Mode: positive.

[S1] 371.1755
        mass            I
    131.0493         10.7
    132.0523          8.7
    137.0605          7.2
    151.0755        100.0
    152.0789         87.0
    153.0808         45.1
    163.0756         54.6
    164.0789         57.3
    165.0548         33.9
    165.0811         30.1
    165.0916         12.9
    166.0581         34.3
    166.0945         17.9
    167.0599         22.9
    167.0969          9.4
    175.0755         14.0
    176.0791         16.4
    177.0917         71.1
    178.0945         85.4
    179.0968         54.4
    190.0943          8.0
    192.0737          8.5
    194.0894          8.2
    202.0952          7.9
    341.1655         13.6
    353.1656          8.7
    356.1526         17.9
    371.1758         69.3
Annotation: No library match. No confident formula. Losses from the precursor: CH2O to 341.1655. By mass alone: 165.0916 C10H13O2+, 151.0755 C9H11O2+. It comes off at 11.4 min.

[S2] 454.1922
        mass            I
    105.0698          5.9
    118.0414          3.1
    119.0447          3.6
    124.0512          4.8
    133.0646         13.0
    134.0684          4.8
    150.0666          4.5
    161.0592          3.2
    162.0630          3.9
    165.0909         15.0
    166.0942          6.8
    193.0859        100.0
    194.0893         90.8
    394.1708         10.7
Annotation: Likely C=CCc1cc(OC)c(OC(C)C(OC(C)=O)c2ccc(OC)c(OC)c2)c(OC)c1 or a close isomer (C24H30O7, [M+Na]+). Likely class: Benzene and substituted derivatives. What was isolated is the M+1 isotope of that ion. Confidence 0.85. It comes off at 11.5 min.

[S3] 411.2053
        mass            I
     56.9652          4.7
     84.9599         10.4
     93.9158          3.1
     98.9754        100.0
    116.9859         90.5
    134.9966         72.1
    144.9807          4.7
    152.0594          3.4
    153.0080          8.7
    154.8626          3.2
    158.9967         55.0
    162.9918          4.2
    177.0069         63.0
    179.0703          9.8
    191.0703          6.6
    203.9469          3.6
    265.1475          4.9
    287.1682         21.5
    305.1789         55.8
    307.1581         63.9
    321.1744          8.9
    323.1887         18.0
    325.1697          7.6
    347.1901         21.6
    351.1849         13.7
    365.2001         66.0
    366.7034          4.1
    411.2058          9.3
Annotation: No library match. No confident formula. Losses from the precursor: CH2O2 to 365.2001, C2H4O2 to 351.1849, CH2O2 + H2O to 347.1901. It comes off at 11.6 min.

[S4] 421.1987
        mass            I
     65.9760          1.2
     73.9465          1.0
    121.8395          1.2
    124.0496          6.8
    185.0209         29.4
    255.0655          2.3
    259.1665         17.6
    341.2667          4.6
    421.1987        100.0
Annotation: Likely CC(=CCOc1ccc2ccc(=O)oc2c1)CCC=C(C)CCC(=O)C(C)(C)O (C24H30O5, [M+Na]+). Likely class: Prenol lipids. Confidence 0.72. It comes off at 11.6 min.
Ranked candidates for C24H30O5 [M+Na]+: CC(=CCOc1ccc2ccc(=O)oc2c1)CCC=C(C)CCC(=O)C(C)(C)O, p=72% | CC(=CCCC(C)=CCOc1ccc2ccc(=O)oc2c1)CC=CC(C)(C)OO, p=8% | C=C(C)C(CCC(C)=CCCC(C)=CCOc1ccc2ccc(=O)oc2c1)OO, p=4% | something else, p=16%
Assigned peaks: 421.1987 = C24H30NaO5+ precursor | 259.1665 = C15H24NaO2+ | 255.0655 = C15H11O4+ | 185.0209 = C9H6NaO3+

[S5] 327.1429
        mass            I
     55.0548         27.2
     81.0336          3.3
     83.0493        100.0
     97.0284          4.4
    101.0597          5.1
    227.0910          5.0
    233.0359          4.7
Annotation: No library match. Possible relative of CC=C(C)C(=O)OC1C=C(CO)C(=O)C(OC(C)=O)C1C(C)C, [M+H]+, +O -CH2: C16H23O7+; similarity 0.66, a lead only. Candidate ion formulas, none certain: C16H23O7+ 0.40. By mass alone: 101.0597 C5H9O2+, 83.0493 C5H7O+, 55.0548 C4H7+. It comes off at 11.7 min.

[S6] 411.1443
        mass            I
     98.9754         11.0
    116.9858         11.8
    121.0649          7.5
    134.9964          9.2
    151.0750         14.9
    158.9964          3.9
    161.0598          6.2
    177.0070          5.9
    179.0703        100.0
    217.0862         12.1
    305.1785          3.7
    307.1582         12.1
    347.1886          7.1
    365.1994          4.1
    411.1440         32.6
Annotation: Tentative composition C23H23O7+. Confidence 0.89. It comes off at 11.7 min.
Ranked candidates for C23H22O7 [M+H]+: Amorphigenin, C=C(CO)C1Cc2c(ccc3c2OC2COc4cc(OC)c(OC)cc4C2C3=O)O1, p=5% | Sumatrol, C=C(C)C1Cc2c(cc(O)c3c2OC2COc4cc(OC)c(OC)cc4C2C3=O)O1, p=5% | something else, p=90%
Assigned peaks: 411.1440 = C23H23O7+ precursor | 217.0862 = C13H13O3+ | 179.0703 = C10H11O3+ | 161.0598 = C10H9O2+ | 151.0750 = C9H11O2+ | 121.0649 = C8H9O+

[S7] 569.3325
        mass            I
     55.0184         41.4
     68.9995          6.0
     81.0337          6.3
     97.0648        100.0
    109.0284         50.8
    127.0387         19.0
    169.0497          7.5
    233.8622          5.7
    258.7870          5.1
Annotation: Tentative composition C30H49O10+. Confidence 0.72. It comes off at 11.7 min.
Assigned peaks: 169.0497 = C8H9O4+ | 127.0387 = C6H7O3+ | 109.0284 = C6H5O2+ | 97.0648 = C6H9O+ | 81.0337 = C5H5O+ | 55.0184 = C3H3O+

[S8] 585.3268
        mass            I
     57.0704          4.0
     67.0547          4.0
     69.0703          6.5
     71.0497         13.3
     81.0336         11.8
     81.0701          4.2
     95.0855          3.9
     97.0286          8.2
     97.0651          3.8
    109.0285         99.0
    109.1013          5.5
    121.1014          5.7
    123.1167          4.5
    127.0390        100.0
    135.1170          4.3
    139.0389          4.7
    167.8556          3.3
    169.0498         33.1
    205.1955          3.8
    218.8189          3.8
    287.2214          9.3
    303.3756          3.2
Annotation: Tentative composition C30H49O11+. Confidence 0.80. It comes off at 11.9 min.
Assigned peaks: 287.2214 = C16H31O4+ | 169.0498 = C8H9O4+ | 139.0389 = C7H7O3+ | 135.1170 = C10H15+ | 127.0390 = C6H7O3+ | 123.1167 = C9H15+ | 121.1014 = C9H13+ | 109.1013 = C8H13+ | 109.0285 = C6H5O2+ | 97.0286 = C5H5O2+ | 81.0701 = C6H9+ | 81.0336 = C5H5O+ | 71.0497 = C4H7O+ | 69.0703 = C5H9+ | 57.0704 = C4H9+

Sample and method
MS platform: Q Exactive
Preparation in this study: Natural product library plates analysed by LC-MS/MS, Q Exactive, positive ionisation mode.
This injection: method: Q Exactive, positive mode; material: natural product library plate
Project: NIH NPAC ACONN Natural Products - Q-Exactive - Positive
